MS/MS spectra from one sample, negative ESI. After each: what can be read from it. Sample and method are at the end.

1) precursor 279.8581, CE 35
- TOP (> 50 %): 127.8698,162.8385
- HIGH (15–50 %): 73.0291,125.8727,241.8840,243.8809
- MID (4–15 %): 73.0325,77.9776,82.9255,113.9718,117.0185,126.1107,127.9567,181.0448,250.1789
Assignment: Likely inorganic or metal-containing ion. Confidence 0.80. RT 4.2 min.

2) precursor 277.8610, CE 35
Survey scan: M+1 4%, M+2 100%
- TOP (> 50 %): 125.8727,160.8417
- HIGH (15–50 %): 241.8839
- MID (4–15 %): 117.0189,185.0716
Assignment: Likely inorganic or metal-containing ion. Confidence 0.80. RT 4.2 min.

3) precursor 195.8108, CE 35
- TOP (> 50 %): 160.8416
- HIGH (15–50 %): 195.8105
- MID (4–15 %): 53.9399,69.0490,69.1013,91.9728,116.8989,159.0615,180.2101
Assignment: Likely inorganic or metal-containing ion. Confidence 0.65. RT 4.2 min.

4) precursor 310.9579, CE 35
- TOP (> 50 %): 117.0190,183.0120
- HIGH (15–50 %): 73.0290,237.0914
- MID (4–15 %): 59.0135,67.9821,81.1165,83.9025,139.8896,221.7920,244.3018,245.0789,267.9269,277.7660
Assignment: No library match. No formula scored well. The spectrum may be mixed. RT 4.2 min.

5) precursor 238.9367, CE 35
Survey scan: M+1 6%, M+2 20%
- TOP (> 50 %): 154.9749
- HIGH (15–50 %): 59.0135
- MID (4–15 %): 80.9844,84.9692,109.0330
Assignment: Likely inorganic or metal-containing ion. Confidence 0.65. RT 4.2 min.

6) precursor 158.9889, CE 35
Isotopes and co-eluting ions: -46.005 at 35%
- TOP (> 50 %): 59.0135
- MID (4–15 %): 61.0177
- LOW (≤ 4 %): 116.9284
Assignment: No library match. Candidate ion formulas, none certain: C3H8ClO3S- (score 0.10, explains 53%). RT 4.3 min.

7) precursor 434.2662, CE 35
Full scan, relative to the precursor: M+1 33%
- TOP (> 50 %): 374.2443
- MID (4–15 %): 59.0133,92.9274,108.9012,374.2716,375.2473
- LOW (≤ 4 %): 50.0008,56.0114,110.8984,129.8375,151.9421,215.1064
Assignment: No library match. Candidate ion formulas, none certain: C23H36N3O5- (score 0.32, explains 50%). Precursor loses C2H4O2 to 374.2443. RT 4.4 min.

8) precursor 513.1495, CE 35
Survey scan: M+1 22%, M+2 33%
- TOP (> 50 %): 477.1719 [C19H29N2O12- loss of HCl]
- MID (4–15 %): 89.0241 [C3H5O3-],100.0401 [C4H6NO2-],274.0928 [C11H16NO7-],478.1747
- LOW (≤ 4 %): 184.0607,256.0817
Assignment: Tentatively (NAG)(anNAM)-None, CC(=O)NC1C(OC2C3COC(O3)C(NC(C)=O)C2OC(C)C(=O)O)OC(CO)C(O)C1O (C19H30N2O12, [M+Cl]-). This ion alone may not settle the call. Confidence 0.61. RT 4.8 min.

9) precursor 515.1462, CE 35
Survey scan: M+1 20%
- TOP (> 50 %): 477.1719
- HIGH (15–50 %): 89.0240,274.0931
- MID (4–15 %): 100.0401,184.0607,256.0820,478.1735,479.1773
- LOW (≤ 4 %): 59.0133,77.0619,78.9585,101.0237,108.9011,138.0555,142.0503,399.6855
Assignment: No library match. No formula scored well. RT 4.8 min.

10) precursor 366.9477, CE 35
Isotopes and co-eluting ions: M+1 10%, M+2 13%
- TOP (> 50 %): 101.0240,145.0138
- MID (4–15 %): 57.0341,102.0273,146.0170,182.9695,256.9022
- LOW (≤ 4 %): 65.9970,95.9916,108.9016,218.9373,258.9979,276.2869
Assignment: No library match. Candidate ion formulas, none certain: C6H9O14P2- (score 0.84, explains 58%). Top candidate: [M-H]- of C6H10O14P2. If C6H9O14P2-: main product ions: 182.9695 C3H4O7P-, 145.0138 C5H5O5-, 101.0240 C4H5O3-, 57.0341 C3H5O-. RT 5.0 min.

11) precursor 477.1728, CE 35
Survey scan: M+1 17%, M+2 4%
- TOP (> 50 %): 477.1717 [C19H29N2O12- (precursor)]
- HIGH (15–50 %): 89.0240 [C3H5O3-],100.0399 [C4H6NO2-],274.0932 [C11H16NO7-]
- MID (4–15 %): 58.0294 [C2H4NO-],59.0135 [C2H3O2-],108.9015,110.8984,138.0554 [C7H8NO2-],154.0509 [C7H8NO3-],253.1422,256.0816 [C11H14NO6-]
- LOW (≤ 4 %): 71.0134 [C3H3O2-],91.0139,112.0843,240.8312,331.2536,462.4104
Assignment: Tentatively (NAG)(anNAM)-None, CC(=O)NC1C(OC2C3COC(O3)C(NC(C)=O)C2OC(C)C(=O)O)OC(CO)C(O)C1O (C19H30N2O12, [M-H]-). Confidence 0.62. RT 5.4 min.
Chance of each structure for C19H30N2O12 [M-H]-: (NAG)(anNAM)-None, CC(=O)NC1C(OC2C3COC(O3)C(NC(C)=O)C2OC(C)C(=O)O)OC(CO)C(O)C1O, p=62% | not listed, p=38%

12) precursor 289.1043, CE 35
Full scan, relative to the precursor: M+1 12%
- TOP (> 50 %): 98.0244 [C4H4NO2- loss of C7H13NO5],189.0877 [C7H13N2O4- loss of C4H4O3],271.0931 [C11H15N2O6- loss of H2O]
- HIGH (15–50 %): 128.0712 [C6H10NO2- loss of C5H7NO5],227.1030 [C10H15N2O4- loss of CH2O3]
- MID (4–15 %): 65.9249,70.9036,72.9240,78.9585,96.9692,145.0980 [C6H13N2O2- loss of C5H4O5],165.1040,171.0770 [C7H11N2O3- loss of C4H6O4],183.1131 [C9H15N2O2- loss of C2H2O5],206.9225,256.2548
Assignment: Tentatively N-succinyl-LL-2,6-diaminopimelic acid, NC(CCCC(NC(=O)CCC(=O)O)C(=O)O)C(=O)O (C11H18N2O7, [M-H]-). Likely class: Carboxylic acids and derivatives. Confidence 0.55. RT 6.2 min.
Chance of each structure for C11H18N2O7 [M-H]-: N-succinyl-LL-2,6-diaminopimelic acid, NC(CCCC(NC(=O)CCC(=O)O)C(=O)O)C(=O)O, p=55% | not listed, p=45%

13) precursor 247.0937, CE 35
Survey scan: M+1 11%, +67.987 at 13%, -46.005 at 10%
- TOP (> 50 %): 78.9587,102.0554 [C4H8NO2- loss of C5H7NO4],118.0506 [C4H8NO3- loss of C5H7NO3],128.0349 [C5H6NO3- loss of C4H9NO3]
- HIGH (15–50 %): 61.9878,84.0451 [C4H6NO- loss of C5H9NO5],96.9692,117.0667 [C4H9N2O2- loss of C5H6O4],135.8818,146.0453 [C5H8NO4- loss of C4H7NO2],171.0060,175.0762,247.0941 [C9H15N2O6- (precursor)]
- MID (4–15 %): 115.0741,142.1507
Assignment: Composition C9H15N2O6-; not identified further. Likely class: Carboxylic acids and derivatives. Confidence 1.00. RT 6.2 min.

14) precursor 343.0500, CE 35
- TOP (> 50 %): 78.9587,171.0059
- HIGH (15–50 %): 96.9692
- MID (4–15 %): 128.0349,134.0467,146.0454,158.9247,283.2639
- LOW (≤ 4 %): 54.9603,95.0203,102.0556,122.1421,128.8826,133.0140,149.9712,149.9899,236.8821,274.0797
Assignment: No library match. No formula scored well. The spectrum may be mixed. RT 6.2 min.

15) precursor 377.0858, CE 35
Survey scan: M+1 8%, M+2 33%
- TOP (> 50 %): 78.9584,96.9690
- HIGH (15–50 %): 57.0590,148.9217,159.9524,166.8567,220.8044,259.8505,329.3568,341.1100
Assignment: Composition C11H22O12P-; not identified further. Much of the strong signal is not assigned to this ion. RT 6.2 min.

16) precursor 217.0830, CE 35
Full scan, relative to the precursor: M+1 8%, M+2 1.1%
- TOP (> 50 %): 59.0135 [C2H3O2- loss of C6H10N2O3]
- HIGH (15–50 %): 87.0558 [C3H7N2O- loss of C5H6O4],88.0400 [C3H6NO2- loss of C5H7NO3],128.0349 [C5H6NO3- loss of C3H7NO2],174.9922
- MID (4–15 %): 52.9138,57.9995,78.9586,102.0554 [C4H8NO2- loss of C4H5NO3],129.1027 [C6H13N2O- loss of C2O4],132.1753,173.0927 [C7H13N2O3- loss of CO2],199.0721 [C8H11N2O4- loss of H2O],217.0827 [C8H13N2O5- (precursor)]
Assignment: Likely formula C8H14N2O5 ([M-H]-, ion C8H13N2O5-). Likely class: Carboxylic acids and derivatives. Confidence 0.87. RT 6.2 min.
Chance of each structure for C8H14N2O5 [M-H]-: Alanine glutamate, CC(N)C(=O)NC(CCC(=O)O)C(=O)O, p=22% | CC(=O)OCC(NC(=O)C(C)N)C(=O)O (in silico), p=13% | not listed, p=65%

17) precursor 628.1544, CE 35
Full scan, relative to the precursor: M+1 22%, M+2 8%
- TOP (> 50 %): 78.9585 [O3P-],346.0555
- HIGH (15–50 %): 67.9220,80.9095,92.8863,96.9691 [H2O4P-],144.8565,149.9993,150.0055,158.9247,211.2158,325.3358,362.2312,411.2421,577.5920,611.7014,628.1545 [C19H32N7O13P2- (precursor)]
Assignment: Likely formula C19H33N7O13P2 ([M-H]-, ion C19H32N7O13P2-). Likely class: Purine nucleotides. A better scan would help confirm this. Confidence 0.90. RT 6.8 min.

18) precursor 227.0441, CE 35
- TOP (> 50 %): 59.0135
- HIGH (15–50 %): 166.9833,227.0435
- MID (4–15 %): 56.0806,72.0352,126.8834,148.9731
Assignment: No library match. Candidate ion formulas, none certain: C5H12N2O6P- (score 0.13, explains 37%). The spectrum may be mixed. RT 7.0 min.

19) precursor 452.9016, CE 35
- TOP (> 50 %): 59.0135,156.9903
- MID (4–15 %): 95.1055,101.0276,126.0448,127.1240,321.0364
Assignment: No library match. No formula scored well. The spectrum may be mixed. RT 7.2 min.

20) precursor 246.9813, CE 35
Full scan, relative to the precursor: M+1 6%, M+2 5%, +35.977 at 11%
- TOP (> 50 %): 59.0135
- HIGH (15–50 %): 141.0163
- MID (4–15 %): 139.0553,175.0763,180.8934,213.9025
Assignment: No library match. No formula scored well. RT 7.5 min.

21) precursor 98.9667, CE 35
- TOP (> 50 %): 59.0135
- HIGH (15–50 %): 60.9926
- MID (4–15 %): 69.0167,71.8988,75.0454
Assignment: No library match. No formula scored well. The spectrum may be mixed. RT 7.8 min.

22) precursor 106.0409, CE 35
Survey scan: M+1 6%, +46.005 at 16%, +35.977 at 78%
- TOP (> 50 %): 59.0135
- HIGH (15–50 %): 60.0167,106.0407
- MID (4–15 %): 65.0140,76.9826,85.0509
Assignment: Best ion formula, uncertain: C5H4N3-. Possibly formed in the source. Much of the strong signal is not assigned to this ion. RT 9.0 min.

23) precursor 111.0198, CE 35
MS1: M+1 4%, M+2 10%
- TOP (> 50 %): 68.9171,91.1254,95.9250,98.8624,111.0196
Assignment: Likely inorganic or metal-containing ion. Confidence 0.65. RT 10.5 min.

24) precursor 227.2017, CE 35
- TOP (> 50 %): 59.0135 [C2H3O2- loss of C12H24]
- HIGH (15–50 %): 166.9834,227.2011 [C14H27O2- (precursor)]
- MID (4–15 %): 57.9907,62.9266,121.0403,121.0528,123.0601,148.9729,204.9828,219.8448
Assignment: Likely formula C14H28O2 ([M-H]-, ion C14H27O2-). A better scan would help confirm this. Confidence 0.89. The spectrum may be mixed. RT 11.4 min.
Chance of each structure for C14H28O2 [M-H]-: Dodecyl acetate, CCCCCCCCCCCCOC(C)=O, p=23% | not listed, p=77%

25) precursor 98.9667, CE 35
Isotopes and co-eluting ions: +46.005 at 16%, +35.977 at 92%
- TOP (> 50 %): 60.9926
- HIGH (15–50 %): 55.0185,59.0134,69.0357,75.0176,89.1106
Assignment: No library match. No formula scored well. RT 13.2 min.

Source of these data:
Organism or sample type: Vibrio cholerae
Mass spectrometer: Thermo Fusion Orbitrap
Study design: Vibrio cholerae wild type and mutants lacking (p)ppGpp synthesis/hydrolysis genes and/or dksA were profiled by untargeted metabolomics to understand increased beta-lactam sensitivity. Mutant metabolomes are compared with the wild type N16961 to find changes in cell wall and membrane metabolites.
Sample metadata: material: bacterial cells; genotype: wild type; strain: N16961 background; method: hilic neg; sample source: Bacterial origin
Data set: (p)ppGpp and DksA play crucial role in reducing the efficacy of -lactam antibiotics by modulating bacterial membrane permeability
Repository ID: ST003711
